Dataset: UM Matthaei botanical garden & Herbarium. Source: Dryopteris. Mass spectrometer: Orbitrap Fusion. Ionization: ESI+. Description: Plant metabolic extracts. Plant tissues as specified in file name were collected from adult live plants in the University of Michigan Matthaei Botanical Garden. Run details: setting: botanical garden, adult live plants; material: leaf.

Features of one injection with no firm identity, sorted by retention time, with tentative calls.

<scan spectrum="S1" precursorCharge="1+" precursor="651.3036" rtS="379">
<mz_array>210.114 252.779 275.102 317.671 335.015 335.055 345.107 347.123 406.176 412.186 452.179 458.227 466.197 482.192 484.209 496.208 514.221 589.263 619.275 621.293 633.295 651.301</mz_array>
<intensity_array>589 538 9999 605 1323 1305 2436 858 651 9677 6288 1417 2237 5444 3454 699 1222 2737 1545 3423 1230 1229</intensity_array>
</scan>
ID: Ion C34H43N4O9+, likely [M+H]+ of C34H42N4O9; structure open.
Peak assignments: 651.301: C34H43N4O9+ (precursor); 621.293: C33H41N4O8+ (loss of CH2O); 619.275: C33H39N4O8+ (loss of CH4O); 496.208: C26H30N3O7+ (loss of C8H13NO2); 484.209: C25H30N3O7+ (loss of C9H13NO2); 482.192: C25H28N3O7+ (loss of C9H15NO2); 466.197: C25H28N3O6+ (loss of C9H15NO3); 458.227: C24H32N3O6+ (loss of C10H11NO3); 452.179: C21H28N2O9+•; 412.186: C22H26N3O5+; 406.176: C23H24N3O4+; 347.123: C17H19N2O6+; 345.107: C17H17N2O6+; 335.055: C19H11O6+; 335.015: C13H7N2O9+; 275.102: C14H15N2O4+

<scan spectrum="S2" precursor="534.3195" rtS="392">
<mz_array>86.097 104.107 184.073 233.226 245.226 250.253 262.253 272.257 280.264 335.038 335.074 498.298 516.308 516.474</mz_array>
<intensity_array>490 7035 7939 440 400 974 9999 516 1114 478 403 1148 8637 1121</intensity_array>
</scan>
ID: Best ion formula, uncertain: C26H49NO8P+.
Peak assignments: 516.308: C26H47NO7P+ (loss of H2O); 498.298: C26H45NO6P+ (loss of 2 H2O); 280.264: C18H34NO+; 262.253: C18H32N+; 250.253: C17H32N+; 245.226: C18H29+; 233.226: C17H29+; 184.073: C5H15NO4P+; 104.107: C5H14NO+; 86.097: C5H12N+

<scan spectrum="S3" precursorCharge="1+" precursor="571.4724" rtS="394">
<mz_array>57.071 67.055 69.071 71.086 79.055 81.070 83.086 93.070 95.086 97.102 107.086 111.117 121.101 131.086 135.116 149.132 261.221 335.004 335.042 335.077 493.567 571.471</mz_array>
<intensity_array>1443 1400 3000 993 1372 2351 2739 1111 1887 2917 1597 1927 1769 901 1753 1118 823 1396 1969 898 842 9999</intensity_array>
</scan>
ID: Best ion formula, uncertain: C37H63O4+.
Peak assignments: 571.471: C37H63O4+ (precursor); 261.221: C18H29O+; 149.132: C11H17+; 135.116: C10H15+; 131.086: C10H11+; 121.101: C9H13+; 111.117: C8H15+; 107.086: C8H11+; 97.102: C7H13+; 95.086: C7H11+; 93.070: C7H9+; 83.086: C6H11+; 81.070: C6H9+; 79.055: C6H7+; 71.086: C5H11+; 69.071: C5H9+; 67.055: C5H7+; 57.071: C4H9+

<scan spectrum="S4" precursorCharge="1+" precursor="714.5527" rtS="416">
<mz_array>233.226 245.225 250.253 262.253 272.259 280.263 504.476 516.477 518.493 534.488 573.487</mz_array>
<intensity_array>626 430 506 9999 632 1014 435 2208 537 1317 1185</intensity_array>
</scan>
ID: Tentatively the lipid HexCer 34:2;O3 (C40H75NO9, [M+H]+).
Peak assignments: 573.487: C37H65O4+ (loss of C3H11NO5); 534.488: C34H64NO3+ (loss of C6H12O6); 518.493: C34H64NO2+ (loss of C6H12O7); 516.477: C34H62NO2+ (loss of C6H14O7); 504.476: C33H62NO2+; 280.263: C18H34NO+; 272.259: C16H34NO2+; 262.253: C18H32N+; 250.253: C17H32N+; 233.226: C17H29+

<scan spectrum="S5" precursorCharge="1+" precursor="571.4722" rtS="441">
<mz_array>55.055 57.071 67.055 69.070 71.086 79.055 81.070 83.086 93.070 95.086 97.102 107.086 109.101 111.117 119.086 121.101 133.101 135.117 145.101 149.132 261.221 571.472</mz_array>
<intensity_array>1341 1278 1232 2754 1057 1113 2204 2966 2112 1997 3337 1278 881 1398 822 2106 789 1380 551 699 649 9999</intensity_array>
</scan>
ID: Best ion formula, uncertain: C37H63O4+.
Peak assignments: 571.472: C37H63O4+ (precursor); 261.221: C18H29O+; 149.132: C11H17+; 145.101: C11H13+; 135.117: C10H15+; 133.101: C10H13+; 121.101: C9H13+; 119.086: C9H11+; 111.117: C8H15+; 109.101: C8H13+; 107.086: C8H11+; 97.102: C7H13+; 95.086: C7H11+; 93.070: C7H9+; 83.086: C6H11+; 81.070: C6H9+; 79.055: C6H7+; 71.086: C5H11+; 69.070: C5H9+; 67.055: C5H7+; 57.071: C4H9+; 55.055: C4H7+

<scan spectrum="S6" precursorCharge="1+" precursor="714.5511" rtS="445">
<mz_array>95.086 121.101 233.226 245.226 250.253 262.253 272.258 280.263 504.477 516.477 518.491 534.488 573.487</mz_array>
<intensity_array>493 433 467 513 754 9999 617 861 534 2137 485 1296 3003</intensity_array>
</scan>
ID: Tentatively the lipid HexCer 34:2;O3 (C40H75NO9, [M+H]+).
Peak assignments: 573.487: C37H65O4+ (loss of C3H11NO5); 534.488: C34H64NO3+ (loss of C6H12O6); 516.477: C34H62NO2+ (loss of C6H14O7); 504.477: C33H62NO2+; 280.263: C18H34NO+; 272.258: C16H34NO2+; 262.253: C18H32N+; 250.253: C17H32N+; 245.226: C18H29+; 233.226: C17H29+; 121.101: C9H13+; 95.086: C7H11+

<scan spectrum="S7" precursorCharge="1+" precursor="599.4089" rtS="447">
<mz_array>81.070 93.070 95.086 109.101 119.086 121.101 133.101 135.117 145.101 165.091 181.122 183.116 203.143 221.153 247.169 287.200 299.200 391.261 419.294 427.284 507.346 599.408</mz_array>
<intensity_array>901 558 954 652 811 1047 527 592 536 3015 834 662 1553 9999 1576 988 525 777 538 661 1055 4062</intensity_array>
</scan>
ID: Best ion formula, uncertain: C40H55O4+.
Peak assignments: 599.408: C40H55O4+ (precursor); 507.346: C33H47O4+ (loss of C7H8); 427.284: C27H39O4+ (loss of C13H16); 419.294: C29H39O2+ (loss of C11H16O2); 299.200: C20H27O2+; 287.200: C19H27O2+; 247.169: C16H23O2+; 221.153: C14H21O2+; 203.143: C14H19O+; 183.116: C14H15+; 181.122: C11H17O2+; 165.091: C10H13O2+; 145.101: C11H13+; 135.117: C10H15+; 133.101: C10H13+; 121.101: C9H13+; 119.086: C9H11+; 109.101: C8H13+; 95.086: C7H11+; 93.070: C7H9+; 81.070: C6H9+

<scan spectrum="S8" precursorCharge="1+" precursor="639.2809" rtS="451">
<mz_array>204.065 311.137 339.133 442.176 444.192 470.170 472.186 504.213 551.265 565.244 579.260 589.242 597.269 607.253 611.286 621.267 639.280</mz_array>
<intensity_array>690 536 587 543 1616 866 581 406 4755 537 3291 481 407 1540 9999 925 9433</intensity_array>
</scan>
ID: Ion C36H39N4O7+, likely [M+H]+ of C36H38N4O7; structure open. Likely class: Tetrapyrroles and derivatives.
Peak assignments: 639.280: C36H39N4O7+ (precursor); 611.286: C35H39N4O6+ (loss of CO); 579.260: C34H35N4O5+ (loss of C2H4O2); 565.244: C33H33N4O5+ (loss of C3H6O2); 551.265: C33H35N4O4+ (loss of C3H4O3); 504.213: C28H30N3O6+ (loss of C8H9NO); 472.186: C27H26N3O5+ (loss of C9H13NO2); 470.170: C27H24N3O5+ (loss of C9H15NO2); 444.192: C26H26N3O4+ (loss of C10H13NO3); 442.176: C26H24N3O4+ (loss of C10H15NO3); 339.133: C19H19N2O4+; 204.065: C11H10NO3+
Ranked candidates: C=CC1=C(C)C(C=C2N=C(C3=c4[nH]c(=Cc5[nH]c(C=O)c(C)c5CC)c(C)c4C(=O)C3C(=O)OC)C(CCC(=O)OC)C2C)=NC1=O as [M+H]+ 27%; C=CC1=C(C)C(=Cc2[nH]c(C3c4[nH]c(Cc5[nH]c(C=O)c(C)c5CCO)c(C)c4C(=O)C3C(=O)OC)c(CCC(=O)OC)c2C)NC1=O as [M+H-H2O]+ 4%; other 69%

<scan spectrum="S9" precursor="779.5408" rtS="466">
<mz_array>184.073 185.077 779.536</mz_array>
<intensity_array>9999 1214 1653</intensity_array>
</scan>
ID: Likely the lipid PC 36:6 (C44H76NO8P, [M+H]+). What was isolated is the M+1 isotope of that ion.

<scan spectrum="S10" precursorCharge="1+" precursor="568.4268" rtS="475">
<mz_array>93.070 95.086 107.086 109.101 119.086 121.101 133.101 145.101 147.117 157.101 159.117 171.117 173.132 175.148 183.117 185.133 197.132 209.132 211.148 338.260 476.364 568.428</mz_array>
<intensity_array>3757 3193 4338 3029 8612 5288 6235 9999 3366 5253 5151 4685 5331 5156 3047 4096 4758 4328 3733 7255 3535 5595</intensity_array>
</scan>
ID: Formula candidates: C38H54N3O+ 0.16. By mass alone: 173.132 C13H17+, 171.117 C13H15+, 159.117 C12H15+, 157.101 C12H13+, 147.117 C11H15+, 145.101 C11H13+, 133.101 C10H13+, 121.101 C9H13+, 119.086 C9H11+, 109.101 C8H13+, 107.086 C8H11+, 95.086 C7H11+, 93.070 C7H9+.

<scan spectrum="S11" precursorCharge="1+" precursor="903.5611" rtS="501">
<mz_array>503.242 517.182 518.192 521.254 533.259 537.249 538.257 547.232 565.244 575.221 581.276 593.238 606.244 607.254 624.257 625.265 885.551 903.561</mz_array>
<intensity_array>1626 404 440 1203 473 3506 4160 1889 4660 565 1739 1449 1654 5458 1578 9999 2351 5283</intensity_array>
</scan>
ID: Tentatively C=Cc1c(C)c2cc3nc(c4c5nc(cc6[nH]c(cc1[nH]2)c(C)c6CC)C(C)=C5C(=O)OC4(O)C(=O)OC)C(CCC(=O)OCC=C(C)CCCC(C)CCCC(C)CCCC(C)C)C3C or a related isomer (C55H74N4O7, [M+H]+). Likely class: Tetrapyrroles and derivatives.
Peak assignments: 903.561: C55H75N4O7+ (precursor); 885.551: C55H73N4O6+ (loss of H2O); 625.265: C35H37N4O7+; 624.257: C35H36N4O7+•; 607.254: C35H35N4O6+; 593.238: C34H33N4O6+; 581.276: C34H37N4O5+; 565.244: C33H33N4O5+; 547.232: C30H33N3O7+•; 538.257: C32H34N4O4+•; 537.249: C32H33N4O4+; 518.192: C28H28N3O7+; 503.242: C31H35O6+
Ranked candidates for C55H74N4O7 [M+H]+: C=Cc1c(C)c2cc3nc(c4c5nc(cc6[nH]c(cc1[nH]2)c(C)c6CC)C(C)=C5C(=O)OC4(O)C(=O)OC)C(CCC(=O)OCC=C(C)CCCC(C)CCCC(C)CCCC(C)C)C3C 62%; other 38%

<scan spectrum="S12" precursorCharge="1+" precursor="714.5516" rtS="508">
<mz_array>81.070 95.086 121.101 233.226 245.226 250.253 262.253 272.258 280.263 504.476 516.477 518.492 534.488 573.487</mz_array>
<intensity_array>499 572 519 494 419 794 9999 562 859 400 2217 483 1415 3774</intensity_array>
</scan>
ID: Tentatively the lipid HexCer 34:2;O3 (C40H75NO9, [M+H]+).
Peak assignments: 573.487: C37H65O4+ (loss of C3H11NO5); 534.488: C34H64NO3+ (loss of C6H12O6); 518.492: C34H64NO2+ (loss of C6H12O7); 516.477: C34H62NO2+ (loss of C6H14O7); 504.476: C33H62NO2+; 280.263: C18H34NO+; 272.258: C16H34NO2+; 262.253: C18H32N+; 250.253: C17H32N+; 245.226: C18H29+; 233.226: C17H29+; 121.101: C9H13+; 95.086: C7H11+; 81.070: C6H9+

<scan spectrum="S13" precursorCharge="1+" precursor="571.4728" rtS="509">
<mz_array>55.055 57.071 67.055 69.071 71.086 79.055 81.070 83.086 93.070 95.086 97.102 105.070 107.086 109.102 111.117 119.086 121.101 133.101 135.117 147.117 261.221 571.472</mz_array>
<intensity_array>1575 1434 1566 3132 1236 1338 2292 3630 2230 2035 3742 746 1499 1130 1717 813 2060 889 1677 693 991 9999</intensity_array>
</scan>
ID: Best ion formula, uncertain: C37H63O4+.
Peak assignments: 571.472: C37H63O4+ (precursor); 261.221: C18H29O+; 147.117: C11H15+; 135.117: C10H15+; 133.101: C10H13+; 121.101: C9H13+; 119.086: C9H11+; 111.117: C8H15+; 109.102: C8H13+; 107.086: C8H11+; 105.070: C8H9+; 97.102: C7H13+; 95.086: C7H11+; 93.070: C7H9+; 83.086: C6H11+; 81.070: C6H9+; 79.055: C6H7+; 71.086: C5H11+; 69.071: C5H9+; 67.055: C5H7+; 57.071: C4H9+; 55.055: C4H7+

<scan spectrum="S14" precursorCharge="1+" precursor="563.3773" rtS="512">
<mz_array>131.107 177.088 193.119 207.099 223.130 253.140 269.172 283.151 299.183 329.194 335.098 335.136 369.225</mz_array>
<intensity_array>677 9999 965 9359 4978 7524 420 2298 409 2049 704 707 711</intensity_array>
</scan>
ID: Formula candidates: C27H56NaO10+ 0.17. By mass alone: 131.107 C7H15O2+.
